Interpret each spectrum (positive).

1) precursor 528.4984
BIG PEAKS [above 50% of base peak] | 57.0709 / 71.0855 [C5H11+] / 73.0274 [C3H5O2+] / 85.0999
MID-SIZE PEAKS [10-50%] | 55.0546 [C4H7+] / 56.0512 / 57.0337 [C3H5O+] / 81.0695 [C6H9+] / 84.0450 / 88.0765 / 104.0618 [C8H8+•] / 107.0075 / 238.7983
SMALL PEAKS [below 10%] | 284.2611 / 344.3294 / 514.3207
Assignment: Best ion formula, uncertain: C32H66NO4+. This scan alone may not settle the call. (p = 0.77). Eluted at 7.6 min.

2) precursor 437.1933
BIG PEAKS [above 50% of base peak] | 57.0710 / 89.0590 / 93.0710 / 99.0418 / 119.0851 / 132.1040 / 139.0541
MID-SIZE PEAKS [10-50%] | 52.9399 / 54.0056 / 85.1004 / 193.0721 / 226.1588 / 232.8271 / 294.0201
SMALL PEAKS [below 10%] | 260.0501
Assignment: Ion formula C24H30NaO6+; adduct and structure open. This ion alone may not settle the call. Eluted at 7.6 min.

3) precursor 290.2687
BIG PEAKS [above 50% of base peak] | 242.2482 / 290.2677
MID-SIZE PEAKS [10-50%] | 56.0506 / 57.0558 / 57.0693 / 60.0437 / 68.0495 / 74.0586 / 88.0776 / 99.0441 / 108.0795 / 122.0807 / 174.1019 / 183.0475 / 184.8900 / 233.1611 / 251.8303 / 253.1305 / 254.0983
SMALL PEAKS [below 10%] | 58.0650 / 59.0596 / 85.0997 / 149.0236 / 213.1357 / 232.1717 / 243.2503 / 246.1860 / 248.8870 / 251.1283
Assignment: Best ion formula, uncertain: C16H36NO3+. Eluted at 7.6 min.

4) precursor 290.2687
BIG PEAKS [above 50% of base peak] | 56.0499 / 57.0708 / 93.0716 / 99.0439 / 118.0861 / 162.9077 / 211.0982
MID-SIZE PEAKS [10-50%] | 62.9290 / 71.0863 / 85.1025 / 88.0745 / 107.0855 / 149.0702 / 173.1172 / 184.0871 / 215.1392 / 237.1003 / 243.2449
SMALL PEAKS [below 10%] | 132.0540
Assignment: Best ion formula, uncertain: C16H36NO3+. This scan alone may not settle the call. Eluted at 7.6 min.

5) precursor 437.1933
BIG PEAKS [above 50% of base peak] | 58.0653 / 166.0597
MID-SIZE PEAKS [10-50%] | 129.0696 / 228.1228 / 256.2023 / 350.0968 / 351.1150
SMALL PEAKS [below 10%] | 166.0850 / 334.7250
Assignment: Best ion formula, uncertain: C24H30NaO6+. This scan alone may not settle the call. Some main peaks are unassigned, so the spectrum may be mixed. Eluted at 7.7 min.

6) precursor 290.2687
BIG PEAKS [above 50% of base peak] | 242.2467 [C15H32NO+] / 290.2693 [C16H36NO3+ (precursor)]
MID-SIZE PEAKS [10-50%] | 56.0501 [C3H6N+] / 58.0664 / 74.0605 [C3H8NO+] / 88.0746 [C4H10NO+] / 122.0805 [C4H12NO3+] / 143.0820 / 243.2522 / 266.1575
SMALL PEAKS [below 10%] | 57.0710 / 83.0859 [C6H11+] / 86.0577 / 89.0587 / 93.0680 / 118.0847 / 155.0822 / 244.2441 / 272.2592 [C16H34NO2+]
Assignment: Best ion formula, uncertain: C16H36NO3+. This scan alone may not settle the call. (p = 0.83). Eluted at 7.7 min.

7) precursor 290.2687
BIG PEAKS [above 50% of base peak] | 56.0495 [C3H6N+] / 88.0752 [C4H10NO+]
MID-SIZE PEAKS [10-50%] | 57.0691 [C4H9+] / 70.0663 / 83.0480 / 91.0540 [C7H7+] / 109.0657 [C7H9O+] / 111.8689 / 118.0854 [C5H12NO2+] / 163.0858 / 209.1066 / 216.0088 / 223.1225 / 242.2470 [C15H32NO+]
SMALL PEAKS [below 10%] | 105.0709 / 128.0609 / 167.0822 / 177.0531 / 236.1262
Assignment: Ion formula C16H36NO3+; adduct and structure open. (p = 0.91). Eluted at 7.7 min.
Possible structures for C16H32O3 [M+NH4]+ (probability): 16-hydroxypalmitic acid, O=C(O)CCCCCCCCCCCCCCCO (30%) | hexadecaneperoxoic acid, CCCCCCCCCCCCCCCC(=O)OO (11%) | Hexadecanoic acid, 8-hydroxy-, (S)-, CCCCCCCCC(O)CCCCCCC(=O)O (3%) | none of these (56%)

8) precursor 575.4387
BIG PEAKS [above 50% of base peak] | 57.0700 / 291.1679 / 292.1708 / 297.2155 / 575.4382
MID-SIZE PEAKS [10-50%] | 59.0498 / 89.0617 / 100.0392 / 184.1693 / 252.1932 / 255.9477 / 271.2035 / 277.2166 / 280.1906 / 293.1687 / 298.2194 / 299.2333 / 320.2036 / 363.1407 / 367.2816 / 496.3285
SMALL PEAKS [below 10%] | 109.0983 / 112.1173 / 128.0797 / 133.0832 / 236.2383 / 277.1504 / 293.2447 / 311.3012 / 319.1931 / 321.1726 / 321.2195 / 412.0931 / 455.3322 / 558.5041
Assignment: Small ions: 100.0392 C4H6NO2+, 59.0498 C3H7O+, 57.0700 C4H9+. No confident formula. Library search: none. Eluted at 7.7 min.

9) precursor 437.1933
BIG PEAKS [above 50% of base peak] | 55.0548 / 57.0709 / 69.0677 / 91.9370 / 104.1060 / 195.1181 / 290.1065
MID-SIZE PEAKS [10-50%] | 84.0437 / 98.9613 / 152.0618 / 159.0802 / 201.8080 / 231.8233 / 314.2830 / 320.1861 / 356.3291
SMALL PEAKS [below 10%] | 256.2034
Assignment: Best ion formula, uncertain: C24H30NaO6+. This scan alone may not settle the call. Some main peaks are unassigned, so the spectrum may be mixed. Eluted at 7.7 min.

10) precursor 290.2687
BIG PEAKS [above 50% of base peak] | 122.0801 / 242.2479 [C15H32NO+] / 290.2677 [C16H36NO3+ (precursor)]
MID-SIZE PEAKS [10-50%] | 59.0679 / 67.0538 [C5H7+] / 71.0856 [C5H11+] / 74.0602 [C3H8NO+] / 88.0749 [C4H10NO+] / 232.1339 / 243.2510 / 249.1136 / 272.2592 [C16H34NO2+]
SMALL PEAKS [below 10%] | 58.0657 [C3H8N+] / 86.0599 [C4H8NO+] / 109.1012 [C8H13+] / 118.0854 [C5H12NO2+] / 157.1034 / 160.0779 / 161.9904 / 228.2329 [C14H30NO+] / 237.1137
Assignment: [M+H]+ of C16H35NO3; a weak lead is N,N-bis(2-hydroxyethyl)dodecan-1-amine oxide, CCCCCCCCCCCC[N+]([O-])(CCO)CCO or something close to it. Class: Organonitrogen compounds. (p = 0.50). Eluted at 7.7 min.
Possible structures for C16H35NO3 [M+H]+ (probability): N,N-bis(2-hydroxyethyl)dodecan-1-amine oxide, CCCCCCCCCCCC[N+]([O-])(CCO)CCO (29%) | none of these (71%)

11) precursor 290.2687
BIG PEAKS [above 50% of base peak] | 57.0698 [C4H9+] / 88.0761 [C4H10NO+]
MID-SIZE PEAKS [10-50%] | 55.0546 [C4H7+] / 56.0499 [C3H6N+] / 57.0523 / 58.0651 [C3H8N+] / 71.0849 [C5H11+] / 90.0557 [C3H8NO2+] / 93.0342 / 105.0684 / 107.0837 / 147.0908 / 212.0925
SMALL PEAKS [below 10%] | 79.0642 / 111.0452 / 111.1003 / 119.9541 / 216.0014 / 262.1093
Assignment: Likely formula C16H35NO3 ([M+H]+, ion C16H36NO3+). (p = 0.76). Eluted at 7.7 min.
Possible structures (probability): 2-[decyl-[2-(2-hydroxyethoxy)ethyl]amino]ethanol, CCCCCCCCCCN(CCO)CCOCCO as [M+H]+ (10%) | 16-hydroxypalmitic acid, O=C(O)CCCCCCCCCCCCCCCO as [M+NH4]+ (7%) | hydroxyhexadecanoate, CCCCCCCCCCCCCCC(O)C(=O)O as [M+NH4]+ (4%) | 2-[2-hydroxyethyl(3-nonoxypropyl)amino]ethanol, CCCCCCCCCOCCCN(CCO)CCO as [M+H]+ (4%) | none of these (75%)

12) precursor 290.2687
BIG PEAKS [above 50% of base peak] | 56.0496 [C3H6N+] / 105.0693 [C8H9+]
MID-SIZE PEAKS [10-50%] | 57.0701 [C4H9+] / 162.0667 / 275.1536
SMALL PEAKS [below 10%] | 86.0609 [C4H8NO+] / 129.0727 / 184.0379
Assignment: Likely formula C16H35NO3 ([M+H]+, ion C16H36NO3+). This scan alone may not settle the call. (p = 0.75). Eluted at 7.7 min.
Possible structures (probability): 16-hydroxypalmitic acid, O=C(O)CCCCCCCCCCCCCCCO as [M+NH4]+ (14%) | 2-[2-hydroxyethyl(3-nonoxypropyl)amino]ethanol, CCCCCCCCCOCCCN(CCO)CCO as [M+H]+ (5%) | none of these (81%)

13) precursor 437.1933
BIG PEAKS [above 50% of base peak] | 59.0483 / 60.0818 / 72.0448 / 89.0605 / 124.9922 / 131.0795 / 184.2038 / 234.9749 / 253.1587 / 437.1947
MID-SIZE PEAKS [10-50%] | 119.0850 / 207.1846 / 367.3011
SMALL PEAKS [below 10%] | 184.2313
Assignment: Best ion formula, uncertain: C24H30NaO6+. This scan alone may not settle the call. Some main peaks are unassigned, so the spectrum may be mixed. Eluted at 7.7 min.

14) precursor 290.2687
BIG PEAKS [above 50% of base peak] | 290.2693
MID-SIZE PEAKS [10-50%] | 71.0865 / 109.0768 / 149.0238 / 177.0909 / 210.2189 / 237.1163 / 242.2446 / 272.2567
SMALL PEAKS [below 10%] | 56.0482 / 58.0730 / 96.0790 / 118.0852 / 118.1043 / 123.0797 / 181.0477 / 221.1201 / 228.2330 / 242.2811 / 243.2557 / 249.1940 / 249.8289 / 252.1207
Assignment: Best ion formula, uncertain: C16H36NO3+. This scan alone may not settle the call. Eluted at 7.7 min.

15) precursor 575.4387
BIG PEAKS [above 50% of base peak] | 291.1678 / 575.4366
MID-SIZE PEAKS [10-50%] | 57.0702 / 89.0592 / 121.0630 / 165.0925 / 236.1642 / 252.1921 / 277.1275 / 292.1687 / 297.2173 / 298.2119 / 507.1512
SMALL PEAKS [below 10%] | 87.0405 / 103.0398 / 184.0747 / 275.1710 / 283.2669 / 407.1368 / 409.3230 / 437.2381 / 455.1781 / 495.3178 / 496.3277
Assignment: Small ions: 89.0592 C4H9O2+, 57.0702 C4H9+. Commonly read as 89.0592 (polyethylene glycol unit), though other structures fit. No confident formula. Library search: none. Eluted at 7.7 min.

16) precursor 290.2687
BIG PEAKS [above 50% of base peak] | 56.0494 [C3H6N+]
MID-SIZE PEAKS [10-50%] | 57.0710 / 70.0649 [C4H8N+] / 74.0581 / 81.0685 / 88.0754 [C4H10NO+] / 105.0703 [C8H9+] / 123.0919 / 126.1251 / 207.1470 / 234.1257 / 242.2490 [C15H32NO+]
SMALL PEAKS [below 10%] | 68.9982 / 118.0889
Assignment: Likely formula C16H35NO3 ([M+H]+, ion C16H36NO3+). (p = 0.81). Eluted at 7.8 min.
Possible structures (probability): 16-hydroxypalmitic acid, O=C(O)CCCCCCCCCCCCCCCO as [M+NH4]+ (17%) | 2-[2-hydroxyethyl(3-nonoxypropyl)amino]ethanol, CCCCCCCCCOCCCN(CCO)CCO as [M+H]+ (6%) | none of these (77%)

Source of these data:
Organism: Tunicata
Acquired on: 6545 Q-TOF LC/MS
Preparation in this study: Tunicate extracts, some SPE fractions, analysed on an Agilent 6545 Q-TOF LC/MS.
Material: tunicate
Method: Agilent 6545 Q-TOF LC/MS
Data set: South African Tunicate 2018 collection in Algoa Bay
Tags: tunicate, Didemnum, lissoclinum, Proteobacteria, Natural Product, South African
